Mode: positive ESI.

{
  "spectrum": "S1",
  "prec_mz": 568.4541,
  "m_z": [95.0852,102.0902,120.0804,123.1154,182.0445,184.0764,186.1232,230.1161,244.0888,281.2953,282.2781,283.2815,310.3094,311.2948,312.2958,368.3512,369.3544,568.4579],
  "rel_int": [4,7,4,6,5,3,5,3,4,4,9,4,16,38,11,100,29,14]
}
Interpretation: C33H62NO6+; most likely C33H61NO6 as [M+H]+. No structure assigned. A better scan would help confirm this. RT = 8.4 min.
Ranked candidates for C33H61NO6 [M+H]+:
  CCCCCCCCCCCCCCCCCC(=O)OCCN1C(C)(C)CC(OC(=O)CCC(=O)O)CC1(C)C (in silico): 0.15
  none of these: 0.85
Fragment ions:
  95.0852 C7H11+
  102.0902 C5H12NO+
  120.0804 C8H10N+
  123.1154 C9H15+
  182.0445 C8H8NO4+
  282.2781 C18H36NO+
  310.3094 C20H40NO+
  368.3512 C23H46NO2+
  568.4579 C33H62NO6+ precursor

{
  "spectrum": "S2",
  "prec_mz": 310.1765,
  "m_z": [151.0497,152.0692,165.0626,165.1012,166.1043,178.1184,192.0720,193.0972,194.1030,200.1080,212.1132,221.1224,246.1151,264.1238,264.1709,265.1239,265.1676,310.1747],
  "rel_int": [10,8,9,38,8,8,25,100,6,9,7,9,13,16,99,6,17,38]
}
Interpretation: Ion formula C15H24N3O4+; adduct and structure open. A better scan would help confirm this. RT = 8.4 min

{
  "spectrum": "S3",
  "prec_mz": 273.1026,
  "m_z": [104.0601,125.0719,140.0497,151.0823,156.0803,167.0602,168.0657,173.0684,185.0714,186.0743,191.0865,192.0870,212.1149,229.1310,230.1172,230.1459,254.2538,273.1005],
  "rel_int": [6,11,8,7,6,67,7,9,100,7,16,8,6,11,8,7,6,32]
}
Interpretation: Low-mass fragments fit 167.0602 C11H7N2+. No confident formula. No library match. RT = 8.4 min

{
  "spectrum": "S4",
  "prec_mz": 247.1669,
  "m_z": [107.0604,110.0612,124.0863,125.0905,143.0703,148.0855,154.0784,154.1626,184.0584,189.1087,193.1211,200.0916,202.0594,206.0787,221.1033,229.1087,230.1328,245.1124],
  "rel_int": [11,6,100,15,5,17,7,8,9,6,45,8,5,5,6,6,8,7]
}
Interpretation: Ion formula C12H19N6+; adduct and structure open. A better scan would help confirm this. RT = 8.5 min.
Fragment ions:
  107.0604 C6H7N2+
  124.0863 C6H10N3+
  148.0855 C8H10N3+

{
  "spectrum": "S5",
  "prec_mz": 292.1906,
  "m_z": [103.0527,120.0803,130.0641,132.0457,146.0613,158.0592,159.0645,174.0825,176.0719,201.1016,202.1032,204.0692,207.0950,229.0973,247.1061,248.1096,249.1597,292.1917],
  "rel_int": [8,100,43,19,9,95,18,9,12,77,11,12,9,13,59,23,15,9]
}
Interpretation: C17H26NO3+; most likely C17H25NO3 as [M+H]+. No structure assigned. RT = 8.5 min

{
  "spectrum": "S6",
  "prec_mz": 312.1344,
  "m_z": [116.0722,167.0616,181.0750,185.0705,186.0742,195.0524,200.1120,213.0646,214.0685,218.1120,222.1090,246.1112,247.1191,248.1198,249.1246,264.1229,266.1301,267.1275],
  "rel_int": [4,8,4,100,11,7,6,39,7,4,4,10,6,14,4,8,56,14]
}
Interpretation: C17H18N3O3+; most likely C17H17N3O3 as [M+H]+. No structure assigned. A better scan would help confirm this. RT = 8.7 min.
Ranked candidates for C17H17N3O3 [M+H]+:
  CC(C)C(NC(=O)c1cc2c(cn1)[nH]c1ccccc12)C(=O)O: 0.11
  none of these: 0.89
Fragment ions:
  181.0750 C12H9N2+
  185.0705 C11H9N2O+
  213.0646 C12H9N2O2+
  246.1112 C14H16NO3+

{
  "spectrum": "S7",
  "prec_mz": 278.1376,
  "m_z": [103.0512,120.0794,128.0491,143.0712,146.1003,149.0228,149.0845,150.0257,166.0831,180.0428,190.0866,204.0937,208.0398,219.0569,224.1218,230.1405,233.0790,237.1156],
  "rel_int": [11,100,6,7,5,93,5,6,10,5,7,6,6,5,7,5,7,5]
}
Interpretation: C15H20NO4+; most likely C15H19NO4 as [M+H]+. No structure assigned. A better scan would help confirm this. RT = 8.7 min.
Fragment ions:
  120.0794 C8H10N+
  128.0491 C9H6N+
  149.0228 C8H5O3+
  233.0790 C13H13O4+

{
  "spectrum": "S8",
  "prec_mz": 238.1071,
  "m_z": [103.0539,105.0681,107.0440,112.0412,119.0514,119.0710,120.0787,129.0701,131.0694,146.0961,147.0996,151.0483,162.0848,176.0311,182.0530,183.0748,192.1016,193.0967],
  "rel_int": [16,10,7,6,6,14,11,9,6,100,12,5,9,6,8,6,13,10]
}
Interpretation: Tentatively 1-carboxyethylphenylalanine, CC(NC(Cc1ccccc1)C(=O)O)C(=O)O or a related isomer (C12H15NO4, [M+H]+). Class: Carboxylic acids and derivatives. A better scan would help confirm this. RT = 8.8 min.
Ranked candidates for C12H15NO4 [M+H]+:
  1-carboxyethylphenylalanine, CC(NC(Cc1ccccc1)C(=O)O)C(=O)O: 0.25
  none of these: 0.75
Fragment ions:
  103.0539 C8H7+
  129.0701 C10H9+
  131.0694 C6H11O3+
  146.0961 C10H12N+
  192.1016 C11H14NO2+

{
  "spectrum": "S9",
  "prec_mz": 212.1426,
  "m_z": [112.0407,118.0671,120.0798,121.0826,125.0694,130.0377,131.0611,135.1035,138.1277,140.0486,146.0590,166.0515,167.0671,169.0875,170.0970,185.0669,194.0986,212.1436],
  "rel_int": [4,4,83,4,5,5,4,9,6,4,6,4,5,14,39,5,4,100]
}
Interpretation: [M+H]+ of C15H17N; best candidate, uncertain: N-phenyl-4-propan-2-ylaniline, CC(C)c1ccc(Nc2ccccc2)cc1. A better scan would help confirm this. RT = 8.8 min.
Ranked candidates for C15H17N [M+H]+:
  N-phenyl-4-propan-2-ylaniline, CC(C)c1ccc(Nc2ccccc2)cc1: 0.51
  none of these: 0.49
Fragment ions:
  120.0798 C8H10N+
  135.1035 C9H13N+•
  140.0486 C10H6N+
  169.0875 C12H11N+•
  212.1436 C15H18N+ precursor

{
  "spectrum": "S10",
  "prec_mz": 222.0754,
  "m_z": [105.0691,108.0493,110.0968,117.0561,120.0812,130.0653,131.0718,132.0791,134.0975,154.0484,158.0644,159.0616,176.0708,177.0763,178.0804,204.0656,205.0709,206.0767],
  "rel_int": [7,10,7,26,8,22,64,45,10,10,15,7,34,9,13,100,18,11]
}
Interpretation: Ion formula C11H12NO4+; adduct and structure open. A better scan would help confirm this. RT = 8.8 min

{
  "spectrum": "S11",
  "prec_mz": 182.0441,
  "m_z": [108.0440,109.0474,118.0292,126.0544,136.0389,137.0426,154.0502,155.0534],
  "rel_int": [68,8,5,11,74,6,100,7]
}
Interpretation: Tentative composition C8H8NO4+. The call may need more than this one scan. RT = 9.2 min.
Fragment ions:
  108.0440 C6H6NO+
  126.0544 C6H8NO2+
  136.0389 C7H6NO2+

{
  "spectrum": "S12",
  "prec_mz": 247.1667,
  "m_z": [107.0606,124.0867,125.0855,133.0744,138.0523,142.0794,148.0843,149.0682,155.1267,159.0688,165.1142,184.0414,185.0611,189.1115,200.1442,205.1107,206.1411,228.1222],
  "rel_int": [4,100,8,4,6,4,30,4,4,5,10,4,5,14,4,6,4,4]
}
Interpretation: Tentative composition C12H19N6+. A better scan would help confirm this. RT = 9.3 min.
Fragment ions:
  107.0606 C6H7N2+
  124.0867 C6H10N3+

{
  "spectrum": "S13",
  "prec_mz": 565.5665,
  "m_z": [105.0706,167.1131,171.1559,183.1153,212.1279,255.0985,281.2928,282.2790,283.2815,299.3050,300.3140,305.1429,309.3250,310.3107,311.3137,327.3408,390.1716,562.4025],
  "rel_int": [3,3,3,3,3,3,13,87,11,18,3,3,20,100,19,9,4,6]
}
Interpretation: Ion formula C36H73N2O2+; adduct and structure open. A better scan would help confirm this. RT = 9.3 min.
Fragment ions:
  281.2928 C18H37N2+
  282.2790 C18H36NO+
  299.3050 C18H39N2O+
  309.3250 C20H41N2+

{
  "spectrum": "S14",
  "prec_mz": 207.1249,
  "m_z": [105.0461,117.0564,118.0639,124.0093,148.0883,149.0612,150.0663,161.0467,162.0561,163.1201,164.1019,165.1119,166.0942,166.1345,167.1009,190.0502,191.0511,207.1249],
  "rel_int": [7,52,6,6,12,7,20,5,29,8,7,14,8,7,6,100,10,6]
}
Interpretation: Tentative composition C10H15N4O+. The call may need more than this one scan. Some main peaks are unassigned, so the spectrum may be mixed. RT = 9.5 min

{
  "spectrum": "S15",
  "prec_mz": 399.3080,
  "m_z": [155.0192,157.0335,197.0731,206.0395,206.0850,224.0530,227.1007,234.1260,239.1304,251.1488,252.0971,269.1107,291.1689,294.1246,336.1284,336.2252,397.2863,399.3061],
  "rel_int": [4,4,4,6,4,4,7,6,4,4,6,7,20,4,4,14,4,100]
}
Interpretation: Tentative composition C21H44NaO5+. Another ion of the same compound would help confirm this. RT = 9.5 min

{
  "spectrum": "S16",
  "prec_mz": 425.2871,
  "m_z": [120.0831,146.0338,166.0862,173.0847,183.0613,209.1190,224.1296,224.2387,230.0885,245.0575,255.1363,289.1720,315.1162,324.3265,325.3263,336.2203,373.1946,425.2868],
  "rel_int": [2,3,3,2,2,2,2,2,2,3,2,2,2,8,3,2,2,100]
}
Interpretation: Low-mass fragments fit 166.0862 C9H12NO2+. No confident formula. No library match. RT = 9.6 min

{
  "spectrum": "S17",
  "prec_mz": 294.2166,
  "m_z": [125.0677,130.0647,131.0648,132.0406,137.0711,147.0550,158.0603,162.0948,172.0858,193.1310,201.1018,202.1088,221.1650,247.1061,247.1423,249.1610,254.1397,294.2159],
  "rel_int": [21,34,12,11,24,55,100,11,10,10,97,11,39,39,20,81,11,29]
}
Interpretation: Tentative composition C16H28N3O2+. A better scan would help confirm this. RT = 9.6 min

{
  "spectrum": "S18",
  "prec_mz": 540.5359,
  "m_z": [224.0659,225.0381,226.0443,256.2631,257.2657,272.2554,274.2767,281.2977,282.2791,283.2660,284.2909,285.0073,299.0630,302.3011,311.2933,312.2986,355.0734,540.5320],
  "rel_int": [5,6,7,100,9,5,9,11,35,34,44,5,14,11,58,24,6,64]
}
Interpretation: Tentative composition C34H70NO3+. A better scan would help confirm this. RT = 9.7 min.
Fragment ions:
  256.2631 C16H34NO+
  282.2791 C18H36NO+
  311.2933 C20H39O2+
  540.5320 C34H70NO3+ precursor

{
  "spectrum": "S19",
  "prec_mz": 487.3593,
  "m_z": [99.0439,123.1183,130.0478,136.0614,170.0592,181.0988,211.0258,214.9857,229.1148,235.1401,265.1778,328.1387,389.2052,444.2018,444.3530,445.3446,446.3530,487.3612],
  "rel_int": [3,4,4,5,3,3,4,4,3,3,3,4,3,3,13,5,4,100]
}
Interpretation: Neutral losses: HNCO to 444.3530. Low-mass fragments fit 99.0439 C5H7O2+. No confident formula. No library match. RT = 9.7 min

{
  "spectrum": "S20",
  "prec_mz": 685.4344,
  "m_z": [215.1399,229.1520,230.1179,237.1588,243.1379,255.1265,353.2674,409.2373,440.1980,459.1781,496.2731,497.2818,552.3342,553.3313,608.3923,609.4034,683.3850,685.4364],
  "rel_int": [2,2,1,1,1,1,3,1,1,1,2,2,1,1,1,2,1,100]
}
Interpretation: Tentative composition C42H63NaO4P+. Another ion of the same compound would help confirm this. RT = 9.7 min

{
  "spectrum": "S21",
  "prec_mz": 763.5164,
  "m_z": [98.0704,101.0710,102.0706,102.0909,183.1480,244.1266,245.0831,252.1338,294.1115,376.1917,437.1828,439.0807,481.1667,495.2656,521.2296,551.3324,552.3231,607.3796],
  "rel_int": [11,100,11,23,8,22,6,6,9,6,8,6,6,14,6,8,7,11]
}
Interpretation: Low-mass fragments fit 102.0909 C5H12NO+, 101.0710 C4H9N2O+, 98.0704 C4H8N3+. No confident formula. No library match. RT = 9.8 min

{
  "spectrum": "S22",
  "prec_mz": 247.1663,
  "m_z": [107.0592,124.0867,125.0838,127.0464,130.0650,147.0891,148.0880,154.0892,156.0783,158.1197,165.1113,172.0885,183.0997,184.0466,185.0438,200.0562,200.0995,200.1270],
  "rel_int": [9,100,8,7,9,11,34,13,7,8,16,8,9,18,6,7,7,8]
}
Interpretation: Tentative composition C12H19N6+. RT = 9.8 min.
Fragment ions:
  107.0592 C6H7N2+
  124.0867 C6H10N3+
  130.0650 C9H8N+

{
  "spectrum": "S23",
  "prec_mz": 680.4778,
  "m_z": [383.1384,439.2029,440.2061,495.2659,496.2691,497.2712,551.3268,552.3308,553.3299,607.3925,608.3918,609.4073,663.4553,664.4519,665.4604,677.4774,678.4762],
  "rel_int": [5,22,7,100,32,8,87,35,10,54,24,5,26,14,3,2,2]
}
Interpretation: Tentative composition C42H67NO4P+. RT = 9.8 min

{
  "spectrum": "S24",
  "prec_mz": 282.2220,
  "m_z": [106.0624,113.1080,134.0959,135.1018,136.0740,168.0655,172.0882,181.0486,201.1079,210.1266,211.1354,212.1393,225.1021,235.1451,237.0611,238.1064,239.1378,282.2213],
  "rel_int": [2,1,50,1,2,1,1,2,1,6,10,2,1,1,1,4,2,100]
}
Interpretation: C20H28N+; most likely C20H27N as [M+H]+. No structure assigned. A better scan would help confirm this. RT = 9.8 min.
Fragment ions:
  134.0959 C9H12N+
  210.1266 C15H16N+
  211.1354 C15H17N+•
  282.2213 C20H28N+ precursor

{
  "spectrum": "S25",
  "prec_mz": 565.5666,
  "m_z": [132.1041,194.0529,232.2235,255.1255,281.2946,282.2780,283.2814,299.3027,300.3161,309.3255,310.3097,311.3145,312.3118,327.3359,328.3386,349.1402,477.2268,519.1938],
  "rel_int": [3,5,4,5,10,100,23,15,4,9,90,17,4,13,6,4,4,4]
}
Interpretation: Likely N-[2-(hexadecanoylamino)ethyl]octadecanamide, CCCCCCCCCCCCCCCCCC(=O)NCCNC(=O)CCCCCCCCCCCCCCC or a close isomer (C36H72N2O2, [M+H]+). RT = 10.0 min.
Ranked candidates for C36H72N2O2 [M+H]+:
  N-[2-(hexadecanoylamino)ethyl]octadecanamide, CCCCCCCCCCCCCCCCCC(=O)NCCNC(=O)CCCCCCCCCCCCCCC: 0.71
  none of these: 0.29
Fragment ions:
  281.2946 C18H37N2+
  282.2780 C18H36NO+
  309.3255 C20H41N2+
  310.3097 C20H40NO+
  327.3359 C20H43N2O+

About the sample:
Species: Staphylococcus aureus
MS platform: maXis
Preparation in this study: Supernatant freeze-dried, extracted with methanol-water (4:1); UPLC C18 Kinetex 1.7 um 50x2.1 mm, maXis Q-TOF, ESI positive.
Run details: medium: BHI broth, anaerobic; strain: JE2; time: day 8; material: culture supernatant; extract: methanol-water (4:1); treatment: monoculture
Title: C.acnes and S.aureus BHI coculture
Repository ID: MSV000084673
